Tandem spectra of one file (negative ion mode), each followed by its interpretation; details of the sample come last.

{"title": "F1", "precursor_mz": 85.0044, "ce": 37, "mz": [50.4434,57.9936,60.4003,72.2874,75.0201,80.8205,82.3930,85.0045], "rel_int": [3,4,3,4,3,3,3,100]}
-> Ion formula C2HN2O2-; adduct and structure open. This scan alone may not settle the call. It comes off at 756 s.

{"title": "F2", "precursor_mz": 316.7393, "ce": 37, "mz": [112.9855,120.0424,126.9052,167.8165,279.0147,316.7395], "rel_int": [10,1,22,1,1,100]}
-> Reads as inorganic or metal-containing ion. Estimated probability 0.65. It comes off at 753 s.

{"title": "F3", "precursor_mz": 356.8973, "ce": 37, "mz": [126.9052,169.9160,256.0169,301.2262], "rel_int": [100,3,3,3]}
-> Reads as inorganic or metal-containing ion. Estimated probability 0.65. It comes off at 760 s.

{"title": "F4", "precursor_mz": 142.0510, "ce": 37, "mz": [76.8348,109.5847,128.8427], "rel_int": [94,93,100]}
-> Ion formula probably C6H8NO3-. This scan alone may not settle the call. Some main peaks are unassigned, so the spectrum may be mixed. It comes off at 755 s.

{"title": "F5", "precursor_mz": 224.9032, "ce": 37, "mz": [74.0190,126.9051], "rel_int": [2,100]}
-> Reads as inorganic or metal-containing ion. Estimated probability 0.65. It comes off at 754 s.

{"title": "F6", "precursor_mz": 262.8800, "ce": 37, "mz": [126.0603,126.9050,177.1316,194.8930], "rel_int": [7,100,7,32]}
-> Reads as inorganic or metal-containing ion. Estimated probability 0.65. It comes off at 760 s.

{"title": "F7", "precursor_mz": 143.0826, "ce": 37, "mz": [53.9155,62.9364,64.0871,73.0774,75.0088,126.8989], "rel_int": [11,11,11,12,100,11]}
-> Ion formula probably C6H11N2O2-. Some main peaks are unassigned, so the spectrum may be mixed. The spectrum may be mixed. It comes off at 764 s.

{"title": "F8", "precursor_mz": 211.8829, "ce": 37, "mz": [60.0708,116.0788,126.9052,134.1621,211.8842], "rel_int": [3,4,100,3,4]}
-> Reads as inorganic or metal-containing ion. Estimated probability 0.65. It comes off at 750 s.

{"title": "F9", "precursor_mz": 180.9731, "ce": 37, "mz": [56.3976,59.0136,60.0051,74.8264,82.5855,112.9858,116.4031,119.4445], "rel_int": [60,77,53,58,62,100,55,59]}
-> Ion formula probably C3HF3NaO4-. This ion alone may not settle the call. Some main peaks are unassigned, so the spectrum may be mixed. It comes off at 751 s.

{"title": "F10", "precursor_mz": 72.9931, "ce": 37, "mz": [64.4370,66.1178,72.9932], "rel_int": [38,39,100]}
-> Ion formula probably C2HO3-. May be an in-source fragment. It comes off at 753 s.

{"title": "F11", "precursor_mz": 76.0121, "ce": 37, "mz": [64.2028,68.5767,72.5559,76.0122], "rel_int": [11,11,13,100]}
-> Ion formula C2H3O3-; adduct and structure open. The selected precursor is its M+1 isotope peak. It comes off at 754 s.

{"title": "F12", "precursor_mz": 134.0472, "ce": 37, "mz": [67.8355,72.2917,76.1300,97.6660,107.0367,125.2344,134.0473], "rel_int": [5,8,4,5,32,4,100], "annotation": ["","","","","C4H3N4- (loss of HCN)","","precursor"]}
-> Ion formula C5H4N5-; adduct and structure open. This scan alone may not settle the call. Estimated probability 0.98. It comes off at 756 s.

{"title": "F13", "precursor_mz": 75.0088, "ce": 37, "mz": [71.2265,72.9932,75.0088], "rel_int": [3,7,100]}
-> Ion formula C2H3O3-; adduct and structure open. This scan alone may not settle the call. It comes off at 749 s.

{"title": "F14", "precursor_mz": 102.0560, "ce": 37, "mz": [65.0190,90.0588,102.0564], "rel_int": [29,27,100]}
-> Ion formula C4H8NO2-; adduct and structure open. This scan alone may not settle the call. It comes off at 763 s.

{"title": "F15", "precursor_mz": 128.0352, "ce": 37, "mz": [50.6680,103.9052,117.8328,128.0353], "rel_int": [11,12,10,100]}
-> Ion formula probably C5H6NO3-. This scan alone may not settle the call. The spectrum may be mixed. It comes off at 754 s.

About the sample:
Organism or sample type: Mus musculus
Mass spectrometer: Thermo Q Exactive Plus Orbitrap
Study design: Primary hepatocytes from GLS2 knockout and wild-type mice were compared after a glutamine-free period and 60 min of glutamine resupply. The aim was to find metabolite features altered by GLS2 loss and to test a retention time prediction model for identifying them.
Material: primary hepatocytes
Genotype: wild type
Time: 60 min after glutamine
Treatment: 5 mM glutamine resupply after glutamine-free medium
This injection: chromatography: Other; HILICpak VT50 2D column (150 mm x 2.0 mm, 5 µm particle size, Shodex, Japan)
Project: GLS2KO vs WT mouse hepatocytes
